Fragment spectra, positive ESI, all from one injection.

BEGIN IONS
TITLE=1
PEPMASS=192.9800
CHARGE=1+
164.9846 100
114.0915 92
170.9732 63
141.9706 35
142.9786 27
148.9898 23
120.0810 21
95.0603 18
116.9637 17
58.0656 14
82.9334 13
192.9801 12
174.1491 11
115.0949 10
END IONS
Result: Losses from the precursor: CO to 164.9846, CO2 to 148.9898. No formula scored well. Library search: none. RT 17 s.

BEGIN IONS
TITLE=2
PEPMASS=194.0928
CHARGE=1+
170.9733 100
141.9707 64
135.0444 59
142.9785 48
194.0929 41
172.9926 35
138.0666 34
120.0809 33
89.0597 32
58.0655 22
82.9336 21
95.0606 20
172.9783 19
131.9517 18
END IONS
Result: Best ion formula, uncertain: C9H12N3O2+. This spectrum alone may not be enough to confirm it. RT 21 s.

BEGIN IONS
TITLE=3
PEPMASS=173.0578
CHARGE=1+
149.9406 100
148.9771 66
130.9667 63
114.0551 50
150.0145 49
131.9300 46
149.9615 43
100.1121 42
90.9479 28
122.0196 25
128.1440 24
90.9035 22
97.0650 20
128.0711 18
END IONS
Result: Small ions: 114.0551 C5H8NO2+, 97.0650 C6H9O+. No formula scored well. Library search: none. RT 39 s.

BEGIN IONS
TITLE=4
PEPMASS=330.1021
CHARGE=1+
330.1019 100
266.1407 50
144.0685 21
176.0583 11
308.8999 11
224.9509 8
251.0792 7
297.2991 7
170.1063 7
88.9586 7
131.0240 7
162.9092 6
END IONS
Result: No formula scored well. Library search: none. RT 45 s.

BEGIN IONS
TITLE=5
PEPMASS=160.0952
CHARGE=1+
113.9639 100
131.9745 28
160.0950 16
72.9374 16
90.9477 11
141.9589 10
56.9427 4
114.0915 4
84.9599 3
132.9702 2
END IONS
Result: Best ion formula, uncertain: C10H11N2+. The selected precursor is its M+1 isotope peak. RT 82 s.

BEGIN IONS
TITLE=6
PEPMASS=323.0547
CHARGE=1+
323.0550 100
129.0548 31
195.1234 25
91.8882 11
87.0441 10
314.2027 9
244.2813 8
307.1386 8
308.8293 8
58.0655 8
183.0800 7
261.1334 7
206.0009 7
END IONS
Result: Small ions: 129.0548 C6H9O3+, 87.0441 C4H7O2+, 58.0655 C3H8N+. No formula scored well. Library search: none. RT 142 s.

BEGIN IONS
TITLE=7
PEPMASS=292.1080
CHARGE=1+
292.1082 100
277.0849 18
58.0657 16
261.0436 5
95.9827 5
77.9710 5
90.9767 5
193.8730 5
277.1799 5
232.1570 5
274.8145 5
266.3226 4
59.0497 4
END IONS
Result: Small ions: 59.0497 C3H7O+, 58.0657 C3H8N+. No formula scored well. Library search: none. RT 149 s.

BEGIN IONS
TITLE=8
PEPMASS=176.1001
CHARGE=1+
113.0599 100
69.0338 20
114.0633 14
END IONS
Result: C8H15O4+; most likely C8H14O4 as [M+H]+. No structure assigned. The selected precursor is its M+1 isotope peak. RT 151 s.

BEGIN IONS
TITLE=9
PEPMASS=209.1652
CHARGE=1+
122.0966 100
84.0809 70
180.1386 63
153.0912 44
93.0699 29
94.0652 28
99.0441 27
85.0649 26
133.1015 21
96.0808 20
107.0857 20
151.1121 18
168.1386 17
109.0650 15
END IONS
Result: C12H21N2O+; most likely C12H20N2O as [M+H]+. No structure assigned. RT 152 s.
Peak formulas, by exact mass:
- m/z 180.1386 C11H18NO+
- m/z 168.1386 C10H18NO+
- m/z 151.1121 C10H15O+
- m/z 133.1015 C10H13+
- m/z 122.0966 C8H12N+
- m/z 109.0650 C7H9O+
- m/z 107.0857 C8H11+
- m/z 96.0808 C6H10N+
- m/z 94.0652 C6H8N+
- m/z 93.0699 C7H9+
- m/z 85.0649 C5H9O+
- m/z 84.0809 C5H10N+

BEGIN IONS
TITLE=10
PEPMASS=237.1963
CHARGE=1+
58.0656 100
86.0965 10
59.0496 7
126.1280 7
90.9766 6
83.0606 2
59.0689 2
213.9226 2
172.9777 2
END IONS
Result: Best ion formula, uncertain: C14H25N2O+. RT 152 s.
Peak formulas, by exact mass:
- m/z 126.1280 C8H16N+
- m/z 86.0965 C5H12N+
- m/z 59.0496 C3H7O+
- m/z 58.0656 C3H8N+

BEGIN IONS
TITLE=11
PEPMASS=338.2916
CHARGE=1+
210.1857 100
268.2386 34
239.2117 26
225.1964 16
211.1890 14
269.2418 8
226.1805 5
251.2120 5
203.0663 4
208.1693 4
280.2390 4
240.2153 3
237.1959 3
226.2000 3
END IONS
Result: No formula scored well. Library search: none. RT 187 s.

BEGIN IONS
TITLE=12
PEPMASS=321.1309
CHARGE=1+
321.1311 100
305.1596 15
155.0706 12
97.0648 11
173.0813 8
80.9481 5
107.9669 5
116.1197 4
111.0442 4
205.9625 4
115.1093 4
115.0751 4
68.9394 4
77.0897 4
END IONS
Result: Small ions: 173.0813 C8H13O4+, 155.0706 C8H11O3+, 115.0751 C6H11O2+, 111.0442 C6H7O2+, 97.0648 C6H9O+. No formula scored well. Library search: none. RT 187 s.

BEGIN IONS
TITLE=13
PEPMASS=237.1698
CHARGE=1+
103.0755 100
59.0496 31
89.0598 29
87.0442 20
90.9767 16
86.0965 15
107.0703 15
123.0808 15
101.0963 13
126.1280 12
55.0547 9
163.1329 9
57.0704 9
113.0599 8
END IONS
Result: Small ions: 163.1329 C8H19O3+, 126.1280 C8H16N+, 107.0703 C4H11O3+, 103.0755 C5H11O2+, 101.0963 C6H13O+, 89.0598 C4H9O2+, 86.0965 C5H12N+, 59.0496 C3H7O+, 57.0704 C4H9+. No formula scored well. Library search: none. RT 189 s.

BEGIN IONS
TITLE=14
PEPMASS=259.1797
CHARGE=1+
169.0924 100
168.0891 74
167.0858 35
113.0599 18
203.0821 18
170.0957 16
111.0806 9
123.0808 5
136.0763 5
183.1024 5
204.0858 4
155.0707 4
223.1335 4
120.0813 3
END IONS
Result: Small ions: 123.0808 C8H11O+, 111.0806 C7H11O+. No formula scored well. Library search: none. RT 206 s.

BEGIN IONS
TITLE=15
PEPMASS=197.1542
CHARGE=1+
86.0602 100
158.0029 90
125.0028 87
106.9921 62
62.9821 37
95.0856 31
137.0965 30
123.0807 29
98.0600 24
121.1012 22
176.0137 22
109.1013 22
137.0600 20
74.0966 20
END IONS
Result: The ion is C12H21O2+. Some main peaks are unassigned, so the spectrum may be mixed. RT 212 s.

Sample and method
Sample metadata: blank or medium control
